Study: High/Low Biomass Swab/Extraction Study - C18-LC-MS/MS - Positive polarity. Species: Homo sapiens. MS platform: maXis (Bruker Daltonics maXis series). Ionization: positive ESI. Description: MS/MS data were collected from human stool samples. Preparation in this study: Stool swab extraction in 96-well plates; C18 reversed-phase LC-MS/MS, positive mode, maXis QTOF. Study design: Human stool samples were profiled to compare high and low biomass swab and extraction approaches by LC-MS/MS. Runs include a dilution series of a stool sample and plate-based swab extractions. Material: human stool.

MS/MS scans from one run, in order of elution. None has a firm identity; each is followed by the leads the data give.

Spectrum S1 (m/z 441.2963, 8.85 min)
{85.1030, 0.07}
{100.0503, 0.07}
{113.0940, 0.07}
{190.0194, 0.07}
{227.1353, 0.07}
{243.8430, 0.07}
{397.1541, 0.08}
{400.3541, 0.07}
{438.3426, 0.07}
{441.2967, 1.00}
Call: Tentative composition C26H42NaO4+. This ion alone may not settle the call.

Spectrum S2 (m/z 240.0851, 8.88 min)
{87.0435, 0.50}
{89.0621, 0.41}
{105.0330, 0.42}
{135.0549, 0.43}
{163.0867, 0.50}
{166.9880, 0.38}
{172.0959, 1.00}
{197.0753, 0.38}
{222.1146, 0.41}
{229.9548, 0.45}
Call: Small ions: 87.0435 C4H7O2+.

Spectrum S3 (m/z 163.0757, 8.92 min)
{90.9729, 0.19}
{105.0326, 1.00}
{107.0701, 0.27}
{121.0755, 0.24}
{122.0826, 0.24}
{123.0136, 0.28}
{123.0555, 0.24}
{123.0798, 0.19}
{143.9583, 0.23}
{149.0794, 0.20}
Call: Tentative composition C10H11O2+. May be an in-source fragment.

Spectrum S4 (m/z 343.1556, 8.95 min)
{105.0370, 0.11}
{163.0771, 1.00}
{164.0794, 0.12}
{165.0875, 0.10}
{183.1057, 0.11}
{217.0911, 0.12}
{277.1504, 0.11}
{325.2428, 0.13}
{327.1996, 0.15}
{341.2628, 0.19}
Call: [M+H]+ of C20H22O5; probably Di(propylene glycol) dibenzoate, CC(COCC(C)OC(=O)c1ccccc1)OC(=O)c1ccccc1 or a near isomer.

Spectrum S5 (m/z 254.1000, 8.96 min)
{87.0448, 0.11} C4H7O2+
{172.0971, 0.95} C8H14NO3+ (loss of C2H3NaO2)
{172.1474, 0.04}
{173.1009, 0.05}
{186.1161, 0.09}
{194.0790, 0.12} C8H13NNaO3+ (loss of C2H4O2)
{212.1048, 0.04}
{212.8467, 0.04}
{237.1247, 0.04}
{254.1001, 1.00} C10H17NNaO5+ precursor
Call: Tentatively 2-[acetyl(2-acetyloxyethyl)amino]ethyl acetate, CC(=O)OCCN(CCOC(C)=O)C(C)=O (C10H17NO5, [M+Na]+). Class: Carboxylic acids and derivatives. A better scan would help confirm this. Confidence 0.53.
Structure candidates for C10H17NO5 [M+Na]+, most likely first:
53% 2-[acetyl(2-acetyloxyethyl)amino]ethyl acetate, CC(=O)OCCN(CCOC(C)=O)C(C)=O
47% not listed

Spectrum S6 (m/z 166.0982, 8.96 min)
{79.9843, 0.10}
{97.0757, 0.05} C5H9N2+ (loss of C3H3NO)
{108.0805, 0.07} C7H10N+ (loss of CH2N2O)
{122.0738, 0.08}
{124.0878, 0.40} C6H10N3+ (loss of C2H2O)
{125.0396, 0.07}
{125.0690, 0.13}
{125.0996, 0.07}
{148.0856, 0.06} C8H10N3+ (loss of H2O)
{166.0988, 1.00} C8H12N3O+ precursor
Call: Tentative composition C8H12N3O+. A better scan would help confirm this. Confidence 0.72.

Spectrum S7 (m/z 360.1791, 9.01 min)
{105.0314, 0.39}
{135.9665, 0.10}
{158.0815, 0.09} C7H12NO3+
{163.0139, 0.09}
{163.0750, 1.00} C10H11O2+
{164.0794, 0.25}
{313.1446, 0.14} C19H21O4+ (loss of CH5NO)
{315.1850, 0.09}
{336.9014, 0.09}
{343.1538, 0.14} C20H23O5+ (loss of NH3)
Call: Tentative composition C20H26NO5+. Confidence 0.54.

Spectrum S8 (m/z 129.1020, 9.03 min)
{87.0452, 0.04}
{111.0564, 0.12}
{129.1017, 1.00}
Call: Ion formula C6H13N2O+; adduct and structure open. A better scan would help confirm this.

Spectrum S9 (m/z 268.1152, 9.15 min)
{87.0427, 0.14} C4H7O2+
{101.0638, 0.09}
{111.1214, 0.07}
{172.0966, 0.30} C8H14NO3+ (loss of C3H5NaO2)
{179.1535, 0.07}
{186.1105, 0.66} C7H17NNaO3+ (loss of C4H2O2)
{194.0859, 0.07}
{208.0912, 0.10}
{251.1868, 0.07}
{268.1168, 1.00} C11H19NNaO5+ precursor
Call: C11H19NNaO5+; most likely C11H19NO5 as [M+Na]+. No structure assigned. Class: Carboxylic acids and derivatives. A better scan would help confirm this. Confidence 0.89.
Structure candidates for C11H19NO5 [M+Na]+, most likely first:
9% CCC(=O)OCCN(CCOC(C)=O)C(C)=O (in silico)
8% 2-[formyl(2-propanoyloxyethyl)amino]ethyl propanoate, CCC(=O)OCCN(C=O)CCOC(=O)CC
83% not listed

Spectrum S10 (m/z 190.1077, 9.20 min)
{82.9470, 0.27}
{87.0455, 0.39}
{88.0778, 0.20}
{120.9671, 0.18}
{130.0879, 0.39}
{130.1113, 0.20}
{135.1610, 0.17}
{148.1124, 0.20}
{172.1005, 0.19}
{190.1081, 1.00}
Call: Tentative composition C8H16NO4+.

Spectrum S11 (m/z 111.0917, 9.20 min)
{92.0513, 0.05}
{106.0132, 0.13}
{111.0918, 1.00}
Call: Tentative composition C6H11N2+. A better scan would help confirm this.

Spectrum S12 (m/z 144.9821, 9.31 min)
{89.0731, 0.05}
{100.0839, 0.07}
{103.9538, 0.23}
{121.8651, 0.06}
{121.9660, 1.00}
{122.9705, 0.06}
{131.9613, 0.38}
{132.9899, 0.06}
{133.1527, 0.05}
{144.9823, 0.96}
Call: Reads as inorganic or metal-containing ion. Confidence 0.80.

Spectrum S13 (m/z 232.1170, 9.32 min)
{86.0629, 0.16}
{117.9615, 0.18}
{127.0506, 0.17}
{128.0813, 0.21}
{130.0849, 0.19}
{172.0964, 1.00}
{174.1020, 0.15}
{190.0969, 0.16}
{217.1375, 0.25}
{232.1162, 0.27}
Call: Tentative composition C10H18NO5+. A better scan would help confirm this.

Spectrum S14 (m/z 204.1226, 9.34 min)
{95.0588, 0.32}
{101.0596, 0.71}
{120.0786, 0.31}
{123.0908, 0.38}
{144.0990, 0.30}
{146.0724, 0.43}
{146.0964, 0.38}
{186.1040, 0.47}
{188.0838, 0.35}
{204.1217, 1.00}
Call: Tentative composition C9H18NO4+. A better scan would help confirm this. Much of the strong signal is not assigned to this ion.

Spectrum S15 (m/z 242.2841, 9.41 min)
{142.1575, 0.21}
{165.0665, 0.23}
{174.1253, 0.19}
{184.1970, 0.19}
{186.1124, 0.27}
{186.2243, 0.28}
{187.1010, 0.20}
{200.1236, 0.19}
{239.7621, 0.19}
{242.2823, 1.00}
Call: Tentative composition C16H36N+.

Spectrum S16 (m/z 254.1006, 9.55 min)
{87.0438, 0.13} C4H7O2+
{163.0878, 0.03}
{172.0969, 0.75} C8H14NO3+ (loss of C2H3NaO2)
{173.1017, 0.09}
{184.8885, 0.05}
{186.1093, 0.05}
{194.0803, 0.10}
{195.0778, 0.04}
{245.7500, 0.04}
{254.0997, 1.00} C10H17NNaO5+ precursor
Call: Tentatively 2-[acetyl(2-acetyloxyethyl)amino]ethyl acetate, CC(=O)OCCN(CCOC(C)=O)C(C)=O (C10H17NO5, [M+Na]+). Class: Carboxylic acids and derivatives. A better scan would help confirm this. Confidence 0.52.
Structure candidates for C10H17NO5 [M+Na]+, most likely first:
52% 2-[acetyl(2-acetyloxyethyl)amino]ethyl acetate, CC(=O)OCCN(CCOC(C)=O)C(C)=O
48% not listed

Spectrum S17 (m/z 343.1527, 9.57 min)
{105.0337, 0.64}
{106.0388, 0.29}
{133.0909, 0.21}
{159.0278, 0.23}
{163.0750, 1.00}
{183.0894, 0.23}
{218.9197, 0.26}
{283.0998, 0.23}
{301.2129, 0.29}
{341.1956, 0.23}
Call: Tentative composition C20H23O5+. A better scan would help confirm this. Much of the strong signal is not assigned to this ion.

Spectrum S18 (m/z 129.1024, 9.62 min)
{85.0774, 0.25} C4H9N2+ (loss of C2H4O)
{106.8811, 0.20}
{129.1034, 1.00} C6H13N2O+ precursor
Call: C6H13N2O+; most likely C6H12N2O as [M+H]+. No structure assigned. A better scan would help confirm this. Confidence 0.82.

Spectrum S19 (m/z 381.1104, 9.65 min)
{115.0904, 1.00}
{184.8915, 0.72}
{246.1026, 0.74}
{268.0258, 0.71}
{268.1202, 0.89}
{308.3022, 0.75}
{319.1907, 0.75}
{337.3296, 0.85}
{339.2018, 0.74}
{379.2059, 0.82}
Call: Tentative composition C20H22KO5+. This ion alone may not settle the call. Much of the strong signal is not assigned to this ion.

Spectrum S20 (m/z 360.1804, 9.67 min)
{82.9435, 0.07}
{105.0331, 0.23} C7H5O+
{106.0400, 0.10}
{129.1007, 0.08}
{158.9716, 0.11}
{163.0758, 1.00} C10H11O2+
{164.0804, 0.17}
{165.0245, 0.07}
{226.9511, 0.15}
{358.2348, 0.07}
Call: Tentative composition C20H26NO5+. Confidence 0.60.

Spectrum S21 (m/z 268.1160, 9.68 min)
{101.0600, 0.17} C5H9O2+
{112.0728, 0.06} C4H11NNaO+
{172.0965, 0.20} C8H14NO3+ (loss of C3H5NaO2)
{173.1011, 0.10}
{185.1214, 0.09}
{186.1126, 0.44} C9H16NO3+ (loss of C2H3NaO2)
{187.1165, 0.12}
{212.0996, 0.07}
{228.1257, 0.08}
{268.1173, 1.00} C11H19NNaO5+ precursor
Call: C11H19NNaO5+; most likely C11H19NO5 as [M+Na]+. No structure assigned. Class: Carboxylic acids and derivatives. A better scan would help confirm this. Confidence 0.90.
Structure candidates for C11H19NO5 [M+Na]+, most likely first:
10% CCC(=O)OCCN(CCOC(C)=O)C(C)=O (in silico)
8% 2-[formyl(2-propanoyloxyethyl)amino]ethyl propanoate, CCC(=O)OCCN(C=O)CCOC(=O)CC
82% not listed

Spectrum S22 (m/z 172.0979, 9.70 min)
{87.0418, 0.30}
{92.0496, 0.50} C6H6N+ (loss of C2H8O3)
{172.0971, 1.00} C8H14NO3+ precursor
Call: C8H14NO3+; most likely C8H13NO3 as [M+H]+. No structure assigned. A better scan would help confirm this. Confidence 0.75.

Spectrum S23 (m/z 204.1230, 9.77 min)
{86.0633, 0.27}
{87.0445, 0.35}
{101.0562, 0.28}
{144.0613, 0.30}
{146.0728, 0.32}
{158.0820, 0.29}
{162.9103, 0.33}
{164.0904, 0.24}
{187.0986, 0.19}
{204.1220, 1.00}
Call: Tentative composition C9H18NO4+.

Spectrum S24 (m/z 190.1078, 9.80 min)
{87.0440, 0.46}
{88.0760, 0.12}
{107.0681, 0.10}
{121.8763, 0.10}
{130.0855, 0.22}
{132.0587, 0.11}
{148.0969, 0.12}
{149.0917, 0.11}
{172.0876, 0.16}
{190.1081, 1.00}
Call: Tentative composition C8H16NO4+.

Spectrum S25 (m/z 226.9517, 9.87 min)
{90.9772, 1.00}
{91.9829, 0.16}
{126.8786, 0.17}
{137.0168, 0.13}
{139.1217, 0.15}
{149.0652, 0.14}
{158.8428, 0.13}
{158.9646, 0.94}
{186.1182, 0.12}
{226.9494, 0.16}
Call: Likely salt cluster ion: C3HO4F3Na3+. A better scan would help confirm this. Confidence 0.94.

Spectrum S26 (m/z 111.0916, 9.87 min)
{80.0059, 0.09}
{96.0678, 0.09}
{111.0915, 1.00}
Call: Ion formula C6H11N2+; adduct and structure open. A better scan would help confirm this.

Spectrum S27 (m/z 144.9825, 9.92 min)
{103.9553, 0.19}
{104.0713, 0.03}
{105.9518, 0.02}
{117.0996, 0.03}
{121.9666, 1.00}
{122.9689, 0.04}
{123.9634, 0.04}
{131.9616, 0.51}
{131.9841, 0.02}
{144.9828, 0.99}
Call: Likely iron adduct ion: FeC3H7NO2+. A better scan would help confirm this. Confidence 0.91.

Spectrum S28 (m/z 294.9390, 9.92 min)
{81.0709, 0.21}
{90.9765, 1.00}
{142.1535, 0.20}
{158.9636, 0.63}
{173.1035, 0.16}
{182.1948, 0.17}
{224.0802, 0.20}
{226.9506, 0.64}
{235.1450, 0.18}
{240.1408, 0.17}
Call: Small ions: 81.0709 C6H9+.

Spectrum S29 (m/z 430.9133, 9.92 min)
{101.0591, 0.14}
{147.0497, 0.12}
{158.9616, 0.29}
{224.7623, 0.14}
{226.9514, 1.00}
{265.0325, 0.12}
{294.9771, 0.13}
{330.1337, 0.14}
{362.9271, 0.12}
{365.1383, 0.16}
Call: Reads as inorganic or metal-containing ion. A better scan would help confirm this. Confidence 0.63.

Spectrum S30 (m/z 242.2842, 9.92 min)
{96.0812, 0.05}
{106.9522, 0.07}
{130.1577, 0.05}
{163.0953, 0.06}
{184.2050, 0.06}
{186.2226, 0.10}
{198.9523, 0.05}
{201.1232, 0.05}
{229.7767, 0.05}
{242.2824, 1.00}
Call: Ion formula C16H36N+; adduct and structure open.
